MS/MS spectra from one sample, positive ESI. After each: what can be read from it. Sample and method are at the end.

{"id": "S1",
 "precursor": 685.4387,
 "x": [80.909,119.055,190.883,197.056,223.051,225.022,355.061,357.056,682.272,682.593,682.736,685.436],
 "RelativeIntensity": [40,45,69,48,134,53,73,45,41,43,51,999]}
Best ion formula, uncertain: C42H63NaO4P+. This ion alone may not settle the call. Observed at 7.5 min.

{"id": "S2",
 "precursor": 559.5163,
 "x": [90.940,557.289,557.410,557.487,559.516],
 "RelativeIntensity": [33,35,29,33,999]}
Likely inorganic or metal-containing ion. A better scan would help confirm this. Observed at 8.7 min.

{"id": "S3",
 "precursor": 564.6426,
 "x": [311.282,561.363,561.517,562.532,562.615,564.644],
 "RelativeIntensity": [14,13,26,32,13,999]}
Likely inorganic or metal-containing ion. Observed at 8.7 min.

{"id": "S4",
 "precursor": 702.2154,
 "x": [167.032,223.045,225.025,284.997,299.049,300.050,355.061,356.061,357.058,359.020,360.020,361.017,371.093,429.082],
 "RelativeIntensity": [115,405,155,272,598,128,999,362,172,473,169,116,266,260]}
Formula candidates: C32H36N3O15+ 0.14. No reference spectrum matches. Observed at 6.9 min.

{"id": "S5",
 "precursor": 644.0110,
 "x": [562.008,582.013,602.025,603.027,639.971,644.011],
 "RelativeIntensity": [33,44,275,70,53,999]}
No confident formula. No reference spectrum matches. Observed at 1.3 min.

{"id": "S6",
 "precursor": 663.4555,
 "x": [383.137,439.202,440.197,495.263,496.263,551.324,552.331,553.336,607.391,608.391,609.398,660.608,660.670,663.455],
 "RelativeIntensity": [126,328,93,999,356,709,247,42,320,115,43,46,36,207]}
The ion is C42H64O4P+. A better scan would help confirm this. Observed at 8.4 min.

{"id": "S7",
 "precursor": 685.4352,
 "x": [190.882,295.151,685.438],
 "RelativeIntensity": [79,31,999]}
Best ion formula, uncertain: C42H63NaO4P+. This ion alone may not settle the call. Observed at 7.3 min.

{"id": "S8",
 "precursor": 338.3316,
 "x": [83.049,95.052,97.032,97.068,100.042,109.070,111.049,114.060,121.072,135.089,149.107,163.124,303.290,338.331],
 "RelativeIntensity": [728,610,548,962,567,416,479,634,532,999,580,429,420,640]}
By mass alone: 83.049 C5H7O+. No confident formula. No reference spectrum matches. Observed at 6.8 min.

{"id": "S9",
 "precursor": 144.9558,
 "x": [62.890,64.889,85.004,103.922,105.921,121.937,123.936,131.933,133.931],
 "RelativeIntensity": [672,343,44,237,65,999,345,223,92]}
Likely inorganic or metal-containing ion. Observed at 9.3 min.

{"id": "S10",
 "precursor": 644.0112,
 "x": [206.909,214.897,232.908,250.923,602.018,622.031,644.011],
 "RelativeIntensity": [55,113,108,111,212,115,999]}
Likely inorganic or metal-containing ion. Observed at 9.6 min.

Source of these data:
Mass spectrometer: impact HD
Study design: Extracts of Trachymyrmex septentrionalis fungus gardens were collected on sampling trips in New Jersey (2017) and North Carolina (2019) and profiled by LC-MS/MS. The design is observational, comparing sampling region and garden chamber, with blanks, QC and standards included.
Run type: blank
Dataset: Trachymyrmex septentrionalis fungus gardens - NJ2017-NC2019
